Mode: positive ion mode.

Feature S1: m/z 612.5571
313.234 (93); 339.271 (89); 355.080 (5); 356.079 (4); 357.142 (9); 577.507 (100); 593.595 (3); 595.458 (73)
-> Best ion formula, uncertain: C37H74NO5+. Some main peaks are unassigned, so the spectrum may be mixed. Observed at 1411 s.

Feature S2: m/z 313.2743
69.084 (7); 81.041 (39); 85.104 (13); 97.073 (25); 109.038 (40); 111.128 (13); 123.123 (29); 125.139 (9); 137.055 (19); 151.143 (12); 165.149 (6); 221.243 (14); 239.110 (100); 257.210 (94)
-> Best ion formula, uncertain: C19H37O3+. This scan alone may not settle the call. Some main peaks are unassigned, so the spectrum may be mixed. Observed at 1412 s.

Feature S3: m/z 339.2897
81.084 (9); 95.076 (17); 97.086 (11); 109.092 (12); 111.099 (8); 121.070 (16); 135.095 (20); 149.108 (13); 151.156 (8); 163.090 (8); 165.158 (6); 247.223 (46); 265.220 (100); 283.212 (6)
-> Best ion formula, uncertain: C21H39O3+. This scan alone may not settle the call. Some main peaks are unassigned, so the spectrum may be mixed. Observed at 1414 s.

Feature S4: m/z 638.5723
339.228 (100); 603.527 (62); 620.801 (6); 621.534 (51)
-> Composition C39H76NO5+; not identified further. This scan alone may not settle the call. Observed at 1415 s.

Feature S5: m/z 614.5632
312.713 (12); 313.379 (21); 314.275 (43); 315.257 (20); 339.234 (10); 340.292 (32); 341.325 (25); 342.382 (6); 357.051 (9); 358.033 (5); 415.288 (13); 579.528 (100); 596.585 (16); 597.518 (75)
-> Best ion formula, uncertain: C37H74NO5+. What was isolated is the M+2 isotope of that ion. Observed at 1417 s.

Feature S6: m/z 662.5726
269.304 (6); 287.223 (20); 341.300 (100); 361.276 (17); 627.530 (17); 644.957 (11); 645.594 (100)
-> Best ion formula, uncertain: C41H76NO5+. Some main peaks are unassigned, so the spectrum may be mixed. Observed at 1417 s.

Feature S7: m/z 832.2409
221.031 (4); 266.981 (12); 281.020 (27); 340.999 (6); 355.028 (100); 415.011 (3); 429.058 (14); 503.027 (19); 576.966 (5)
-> Likely siloxane background ion. This scan alone may not settle the call. Observed at 1424 s.

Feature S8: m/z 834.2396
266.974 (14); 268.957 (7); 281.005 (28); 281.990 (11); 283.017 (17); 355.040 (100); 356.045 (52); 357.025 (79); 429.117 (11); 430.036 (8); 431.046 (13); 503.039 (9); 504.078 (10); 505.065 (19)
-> Likely siloxane background ion. This scan alone may not settle the call. Observed at 1425 s.

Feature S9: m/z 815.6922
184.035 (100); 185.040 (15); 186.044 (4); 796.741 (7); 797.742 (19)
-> Best ion formula, uncertain: C47H94N2O6P+. What was isolated is the M+2 isotope of that ion. Observed at 1429 s.

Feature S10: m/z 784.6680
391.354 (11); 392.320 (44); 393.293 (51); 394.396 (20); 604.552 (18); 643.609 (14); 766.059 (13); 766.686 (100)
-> Composition C46H90NO8+; not identified further. This scan alone may not settle the call. Some main peaks are unassigned, so the spectrum may be mixed. Observed at 1431 s.

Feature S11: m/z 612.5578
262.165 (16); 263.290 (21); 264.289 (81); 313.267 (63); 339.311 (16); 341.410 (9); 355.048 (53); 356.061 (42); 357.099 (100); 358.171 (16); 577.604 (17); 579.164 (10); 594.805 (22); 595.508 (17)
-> Best ion formula, uncertain: C37H74NO5+. This scan alone may not settle the call. Some main peaks are unassigned, so the spectrum may be mixed. Observed at 1432 s.

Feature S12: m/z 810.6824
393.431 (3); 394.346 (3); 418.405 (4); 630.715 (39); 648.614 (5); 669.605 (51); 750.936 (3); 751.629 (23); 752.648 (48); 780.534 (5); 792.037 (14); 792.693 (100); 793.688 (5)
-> Best ion formula, uncertain: C48H92NO8+. Some main peaks are unassigned, so the spectrum may be mixed. Observed at 1439 s.

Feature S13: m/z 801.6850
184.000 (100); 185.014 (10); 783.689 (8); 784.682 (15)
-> Best ion formula, uncertain: C46H94N2O6P+. Observed at 1445 s.
Assigned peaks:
- 184.000 = C3H7NO6P+

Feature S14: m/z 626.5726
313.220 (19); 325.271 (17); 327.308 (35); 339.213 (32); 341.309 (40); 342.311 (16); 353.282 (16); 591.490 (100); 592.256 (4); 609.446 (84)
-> Best ion formula, uncertain: C38H76NO5+. Some main peaks are unassigned, so the spectrum may be mixed. Observed at 1445 s.

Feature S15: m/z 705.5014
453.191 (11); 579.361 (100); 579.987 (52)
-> Best ion formula, uncertain: C45H70O4P+. Observed at 1446 s.
Assigned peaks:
- 579.361 = C36H52O4P+ (loss of C9H18)
Ranked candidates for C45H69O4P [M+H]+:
- tris(2-nonylphenyl) phosphate, CCCCCCCCCc1ccccc1OP(=O)(Oc1ccccc1CCCCCCCCC)Oc1ccccc1CCCCCCCCC 0.30
- not listed 0.70

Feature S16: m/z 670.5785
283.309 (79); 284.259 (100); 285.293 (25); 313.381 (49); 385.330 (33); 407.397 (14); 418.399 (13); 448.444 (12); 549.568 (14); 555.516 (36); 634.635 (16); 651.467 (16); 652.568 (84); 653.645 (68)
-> Best ion formula, uncertain: C43H76NO4+. Observed at 1448 s.

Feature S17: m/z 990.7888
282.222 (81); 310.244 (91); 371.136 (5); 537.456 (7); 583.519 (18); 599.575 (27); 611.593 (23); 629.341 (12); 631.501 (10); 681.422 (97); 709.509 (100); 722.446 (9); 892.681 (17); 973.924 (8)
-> Best ion formula, uncertain: C59H109NO8P+. This scan alone may not settle the call. Observed at 1453 s.
Assigned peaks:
- 892.681 = C52H95NO8P+ (loss of C7H14)
- 599.575 = C41H75O2+
- 282.222 = C20H28N+

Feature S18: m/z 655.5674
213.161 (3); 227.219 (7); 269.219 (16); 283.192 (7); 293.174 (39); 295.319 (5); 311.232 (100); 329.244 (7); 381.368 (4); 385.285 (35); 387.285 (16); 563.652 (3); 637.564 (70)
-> Composition C43H75O4+; not identified further. This scan alone may not settle the call. Some main peaks are unassigned, so the spectrum may be mixed. Observed at 1455 s.

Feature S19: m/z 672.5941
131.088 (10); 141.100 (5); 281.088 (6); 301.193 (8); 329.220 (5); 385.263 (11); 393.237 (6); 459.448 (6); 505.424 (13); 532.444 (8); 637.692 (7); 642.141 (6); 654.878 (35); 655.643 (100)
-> Best ion formula, uncertain: C43H78NO4+. This scan alone may not settle the call. Some main peaks are unassigned, so the spectrum may be mixed. Observed at 1456 s.

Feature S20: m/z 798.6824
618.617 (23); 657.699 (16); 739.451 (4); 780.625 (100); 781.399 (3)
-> Best ion formula, uncertain: C47H92NO8+. This scan alone may not settle the call. Some main peaks are unassigned, so the spectrum may be mixed. Observed at 1458 s.

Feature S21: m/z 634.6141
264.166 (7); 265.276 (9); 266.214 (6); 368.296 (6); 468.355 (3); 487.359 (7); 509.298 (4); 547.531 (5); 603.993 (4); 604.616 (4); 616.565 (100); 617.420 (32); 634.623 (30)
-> Best ion formula, uncertain: C41H80NO3+. This scan alone may not settle the call. Some main peaks are unassigned, so the spectrum may be mixed. Observed at 1459 s.

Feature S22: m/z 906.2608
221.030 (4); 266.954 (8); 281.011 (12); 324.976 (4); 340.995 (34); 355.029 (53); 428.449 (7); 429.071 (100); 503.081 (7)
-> Likely siloxane background ion. This scan alone may not settle the call. Observed at 1460 s.

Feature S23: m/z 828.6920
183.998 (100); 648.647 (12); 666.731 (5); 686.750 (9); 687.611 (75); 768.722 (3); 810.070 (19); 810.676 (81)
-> Best ion formula, uncertain: C48H94NO9+. This scan alone may not settle the call. Observed at 1467 s.

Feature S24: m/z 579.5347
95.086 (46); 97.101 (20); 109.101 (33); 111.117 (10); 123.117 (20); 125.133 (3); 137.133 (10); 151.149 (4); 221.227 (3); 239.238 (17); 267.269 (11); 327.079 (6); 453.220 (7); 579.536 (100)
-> Best ion formula, uncertain: C37H71O4+. Observed at 1467 s.
Assigned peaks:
- 579.536 = precursor
- 267.269 = C18H35O+
- 239.238 = C16H31O+
- 221.227 = C16H29+
- 151.149 = C11H19+
- 137.133 = C10H17+
- 125.133 = C9H17+
- 123.117 = C9H15+
- 111.117 = C8H15+
- 109.101 = C8H13+
- 97.101 = C7H13+
- 95.086 = C7H11+

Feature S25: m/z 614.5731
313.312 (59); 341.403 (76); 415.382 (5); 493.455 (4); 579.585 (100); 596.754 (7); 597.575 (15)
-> Best ion formula, uncertain: C37H76NO5+. This scan alone may not settle the call. Observed at 1469 s.

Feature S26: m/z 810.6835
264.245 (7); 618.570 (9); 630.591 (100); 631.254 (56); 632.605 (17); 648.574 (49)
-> Best ion formula, uncertain: C48H92NO8+. Observed at 1470 s.

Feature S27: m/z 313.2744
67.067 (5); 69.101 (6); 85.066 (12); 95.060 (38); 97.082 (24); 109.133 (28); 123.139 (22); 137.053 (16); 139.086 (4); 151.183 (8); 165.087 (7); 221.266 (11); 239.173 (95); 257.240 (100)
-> Composition C19H37O3+; not identified further. This scan alone may not settle the call. Some main peaks are unassigned, so the spectrum may be mixed. Observed at 1470 s.

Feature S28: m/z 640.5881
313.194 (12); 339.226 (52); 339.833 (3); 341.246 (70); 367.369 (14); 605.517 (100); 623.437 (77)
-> Best ion formula, uncertain: C39H78NO5+. Some main peaks are unassigned, so the spectrum may be mixed. Observed at 1471 s.

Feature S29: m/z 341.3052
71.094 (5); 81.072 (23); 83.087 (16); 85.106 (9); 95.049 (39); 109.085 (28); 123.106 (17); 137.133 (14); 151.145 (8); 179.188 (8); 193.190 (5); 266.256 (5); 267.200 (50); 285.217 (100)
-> Best ion formula, uncertain: C21H41O3+. This scan alone may not settle the call. Some main peaks are unassigned, so the spectrum may be mixed. Observed at 1472 s.

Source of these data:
Organism: Homo sapiens
Mass spectrometer: LTQ Orbitrap Velos
Treatment: mock infection
Strain: HEK293T-ACE2
Material: cells
Title: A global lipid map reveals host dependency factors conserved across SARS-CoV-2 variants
